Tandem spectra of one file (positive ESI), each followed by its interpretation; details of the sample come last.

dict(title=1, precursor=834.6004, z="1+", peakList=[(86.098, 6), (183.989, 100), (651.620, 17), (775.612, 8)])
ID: Ion formula probably C48H85NO8P+. This scan alone may not settle the call. RT 2015 s.

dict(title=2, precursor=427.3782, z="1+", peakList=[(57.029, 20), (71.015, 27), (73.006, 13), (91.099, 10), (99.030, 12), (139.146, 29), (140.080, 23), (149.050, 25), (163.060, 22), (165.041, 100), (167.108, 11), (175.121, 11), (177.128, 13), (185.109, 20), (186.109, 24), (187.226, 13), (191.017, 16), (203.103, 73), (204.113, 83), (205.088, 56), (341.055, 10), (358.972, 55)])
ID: Composition C26H51O4+; not identified further. This scan alone may not settle the call. Some main peaks are unassigned, so the spectrum may be mixed. RT 2013 s.

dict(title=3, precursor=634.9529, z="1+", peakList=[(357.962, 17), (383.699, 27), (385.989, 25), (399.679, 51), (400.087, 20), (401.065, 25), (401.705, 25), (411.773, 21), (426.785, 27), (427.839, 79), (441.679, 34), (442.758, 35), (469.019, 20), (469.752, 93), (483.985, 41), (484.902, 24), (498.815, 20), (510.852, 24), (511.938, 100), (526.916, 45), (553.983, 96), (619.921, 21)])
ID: Reads as inorganic or metal-containing ion. RT 2015 s.

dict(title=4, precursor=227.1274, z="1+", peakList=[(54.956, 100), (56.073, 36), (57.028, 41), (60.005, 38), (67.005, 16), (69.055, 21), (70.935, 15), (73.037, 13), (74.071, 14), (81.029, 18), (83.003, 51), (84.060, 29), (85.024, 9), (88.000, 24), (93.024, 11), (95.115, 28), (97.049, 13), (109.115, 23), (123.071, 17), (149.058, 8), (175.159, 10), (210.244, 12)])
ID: Ion formula probably C12H19O4+. This scan alone may not settle the call. Some main peaks are unassigned, so the spectrum may be mixed. RT 2017 s.

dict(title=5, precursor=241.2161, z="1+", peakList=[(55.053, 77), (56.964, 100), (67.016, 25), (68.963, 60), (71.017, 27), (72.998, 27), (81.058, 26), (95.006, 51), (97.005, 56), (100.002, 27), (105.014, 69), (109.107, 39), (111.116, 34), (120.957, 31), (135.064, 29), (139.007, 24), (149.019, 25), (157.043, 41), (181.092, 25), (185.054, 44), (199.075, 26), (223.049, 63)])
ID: Ion formula probably C15H29O2+. Some main peaks are unassigned, so the spectrum may be mixed. RT 2014 s.

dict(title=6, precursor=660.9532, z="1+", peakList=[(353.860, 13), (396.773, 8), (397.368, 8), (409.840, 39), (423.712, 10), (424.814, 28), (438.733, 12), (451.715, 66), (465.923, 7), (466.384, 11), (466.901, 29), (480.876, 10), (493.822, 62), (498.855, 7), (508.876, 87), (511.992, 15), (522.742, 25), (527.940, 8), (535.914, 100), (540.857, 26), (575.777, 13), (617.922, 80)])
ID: Reads as inorganic or metal-containing ion. RT 2013 s.

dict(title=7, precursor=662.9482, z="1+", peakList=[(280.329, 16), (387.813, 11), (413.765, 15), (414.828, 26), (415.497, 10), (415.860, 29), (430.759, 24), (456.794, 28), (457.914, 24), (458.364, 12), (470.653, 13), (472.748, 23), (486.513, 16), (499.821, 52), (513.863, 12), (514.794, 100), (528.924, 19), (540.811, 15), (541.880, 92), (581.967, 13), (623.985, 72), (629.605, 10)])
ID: Reads as inorganic or metal-containing ion. RT 2015 s.

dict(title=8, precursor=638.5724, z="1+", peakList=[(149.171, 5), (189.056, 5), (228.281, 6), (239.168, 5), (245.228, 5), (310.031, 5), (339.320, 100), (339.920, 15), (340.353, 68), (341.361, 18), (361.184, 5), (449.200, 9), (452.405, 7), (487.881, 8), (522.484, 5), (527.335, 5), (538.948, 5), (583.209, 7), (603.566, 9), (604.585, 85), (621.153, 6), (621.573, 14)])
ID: Ion formula probably C39H76NO5+. This scan alone may not settle the call. Some main peaks are unassigned, so the spectrum may be mixed. RT 2014 s.

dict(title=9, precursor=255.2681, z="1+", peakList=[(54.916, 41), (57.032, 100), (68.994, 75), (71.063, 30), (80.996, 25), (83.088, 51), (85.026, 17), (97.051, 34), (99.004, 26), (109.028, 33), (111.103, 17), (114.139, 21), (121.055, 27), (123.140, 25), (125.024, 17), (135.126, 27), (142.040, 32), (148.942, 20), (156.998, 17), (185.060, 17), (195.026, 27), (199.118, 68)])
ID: No formula scored well. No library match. RT 2014 s.

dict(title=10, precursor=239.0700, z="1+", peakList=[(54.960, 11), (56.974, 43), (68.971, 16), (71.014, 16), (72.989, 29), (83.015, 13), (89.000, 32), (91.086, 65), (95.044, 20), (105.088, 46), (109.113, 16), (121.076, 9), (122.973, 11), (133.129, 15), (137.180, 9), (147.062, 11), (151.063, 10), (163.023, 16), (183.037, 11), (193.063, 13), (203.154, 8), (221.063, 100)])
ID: Neutral losses: CH2O2 to 193.063. Ion formula probably C15H11O3+. RT 2016 s.

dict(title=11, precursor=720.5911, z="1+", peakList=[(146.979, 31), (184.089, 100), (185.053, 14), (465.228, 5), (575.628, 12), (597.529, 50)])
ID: Ion formula probably C40H83NO7P+. RT 2014 s.

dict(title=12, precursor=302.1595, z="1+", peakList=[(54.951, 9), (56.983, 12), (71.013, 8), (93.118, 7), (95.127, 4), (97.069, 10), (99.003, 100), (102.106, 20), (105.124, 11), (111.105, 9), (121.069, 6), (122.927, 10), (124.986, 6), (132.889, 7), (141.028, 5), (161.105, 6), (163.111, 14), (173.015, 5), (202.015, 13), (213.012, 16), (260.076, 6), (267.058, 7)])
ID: No formula scored well. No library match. RT 2015 s.

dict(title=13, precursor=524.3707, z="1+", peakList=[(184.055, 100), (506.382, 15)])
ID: Ion formula probably C26H55NO7P+. This scan alone may not settle the call. Some main peaks are unassigned, so the spectrum may be mixed. RT 2018 s.

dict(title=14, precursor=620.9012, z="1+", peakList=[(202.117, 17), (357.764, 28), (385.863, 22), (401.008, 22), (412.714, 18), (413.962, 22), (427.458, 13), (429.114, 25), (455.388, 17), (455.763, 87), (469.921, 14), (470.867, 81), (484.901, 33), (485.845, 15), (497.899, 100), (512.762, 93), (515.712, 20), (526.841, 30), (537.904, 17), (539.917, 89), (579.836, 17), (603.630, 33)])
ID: Reads as inorganic or metal-containing ion. RT 2014 s.

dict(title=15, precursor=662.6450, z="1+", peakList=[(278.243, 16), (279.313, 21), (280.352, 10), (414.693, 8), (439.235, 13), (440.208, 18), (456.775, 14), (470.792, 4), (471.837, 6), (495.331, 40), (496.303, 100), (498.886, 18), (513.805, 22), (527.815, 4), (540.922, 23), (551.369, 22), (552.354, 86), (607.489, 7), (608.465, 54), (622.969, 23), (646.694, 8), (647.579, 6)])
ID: Composition C43H84NO3+; not identified further. This scan alone may not settle the call. Some main peaks are unassigned, so the spectrum may be mixed. RT 2015 s.

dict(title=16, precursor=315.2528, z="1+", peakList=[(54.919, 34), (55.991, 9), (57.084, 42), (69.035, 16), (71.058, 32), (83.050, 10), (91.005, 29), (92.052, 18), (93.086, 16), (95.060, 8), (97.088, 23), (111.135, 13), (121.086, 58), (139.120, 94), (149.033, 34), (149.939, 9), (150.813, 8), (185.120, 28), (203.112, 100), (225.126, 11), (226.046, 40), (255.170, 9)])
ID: Composition C18H35O4+; not identified further. This scan alone may not settle the call. Some main peaks are unassigned, so the spectrum may be mixed. RT 2013 s.

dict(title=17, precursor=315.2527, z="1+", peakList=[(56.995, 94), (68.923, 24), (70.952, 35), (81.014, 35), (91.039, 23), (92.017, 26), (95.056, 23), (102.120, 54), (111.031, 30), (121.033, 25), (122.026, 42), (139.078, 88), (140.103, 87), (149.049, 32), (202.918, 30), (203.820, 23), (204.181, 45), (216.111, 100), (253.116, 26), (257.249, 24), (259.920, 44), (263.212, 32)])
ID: Composition C18H35O4+; not identified further. This scan alone may not settle the call. Some main peaks are unassigned, so the spectrum may be mixed. RT 2015 s.

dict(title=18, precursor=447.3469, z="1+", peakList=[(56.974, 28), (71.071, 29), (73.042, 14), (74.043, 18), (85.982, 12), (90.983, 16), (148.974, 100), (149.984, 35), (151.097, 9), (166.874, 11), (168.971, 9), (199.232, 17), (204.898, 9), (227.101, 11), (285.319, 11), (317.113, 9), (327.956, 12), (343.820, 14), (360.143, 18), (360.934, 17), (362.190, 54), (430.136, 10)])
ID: Ion formula probably C28H47O4+. Some main peaks are unassigned, so the spectrum may be mixed. RT 2014 s.

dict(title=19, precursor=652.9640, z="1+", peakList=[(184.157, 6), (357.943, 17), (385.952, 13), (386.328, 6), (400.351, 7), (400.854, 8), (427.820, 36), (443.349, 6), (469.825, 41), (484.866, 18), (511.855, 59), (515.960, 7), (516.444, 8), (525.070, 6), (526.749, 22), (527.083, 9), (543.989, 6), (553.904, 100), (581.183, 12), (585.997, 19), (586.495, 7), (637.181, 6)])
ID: Reads as inorganic or metal-containing ion. RT 2013 s.

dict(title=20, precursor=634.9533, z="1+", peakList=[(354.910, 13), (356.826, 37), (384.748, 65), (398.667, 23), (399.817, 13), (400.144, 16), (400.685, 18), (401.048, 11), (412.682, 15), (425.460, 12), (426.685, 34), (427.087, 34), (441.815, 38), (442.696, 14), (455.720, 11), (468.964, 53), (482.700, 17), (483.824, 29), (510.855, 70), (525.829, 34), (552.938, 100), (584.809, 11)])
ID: Reads as inorganic or metal-containing ion. RT 2013 s.

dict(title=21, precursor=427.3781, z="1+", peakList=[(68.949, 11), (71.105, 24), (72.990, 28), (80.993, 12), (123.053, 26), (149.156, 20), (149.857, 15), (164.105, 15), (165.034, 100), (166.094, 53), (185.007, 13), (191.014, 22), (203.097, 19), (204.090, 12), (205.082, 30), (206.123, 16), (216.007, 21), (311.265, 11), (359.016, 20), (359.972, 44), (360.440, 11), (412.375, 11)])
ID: Composition C26H51O4+; not identified further. This scan alone may not settle the call. Some main peaks are unassigned, so the spectrum may be mixed. RT 2015 s.

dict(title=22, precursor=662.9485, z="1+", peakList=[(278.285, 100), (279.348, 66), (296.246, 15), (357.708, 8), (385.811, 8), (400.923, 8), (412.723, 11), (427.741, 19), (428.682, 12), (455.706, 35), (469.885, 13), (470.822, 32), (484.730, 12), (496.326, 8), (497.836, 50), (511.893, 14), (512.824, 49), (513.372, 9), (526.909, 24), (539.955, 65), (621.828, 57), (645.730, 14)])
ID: Reads as inorganic or metal-containing ion. RT 2013 s.

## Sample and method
Species: Homo sapiens
Instrument: Orbitrap Eclipse
Preparation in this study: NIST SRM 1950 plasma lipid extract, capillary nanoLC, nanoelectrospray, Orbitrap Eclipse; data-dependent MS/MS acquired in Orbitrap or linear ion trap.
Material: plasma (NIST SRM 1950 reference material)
Method: MS/MS in quadrupole linear ion trap
Data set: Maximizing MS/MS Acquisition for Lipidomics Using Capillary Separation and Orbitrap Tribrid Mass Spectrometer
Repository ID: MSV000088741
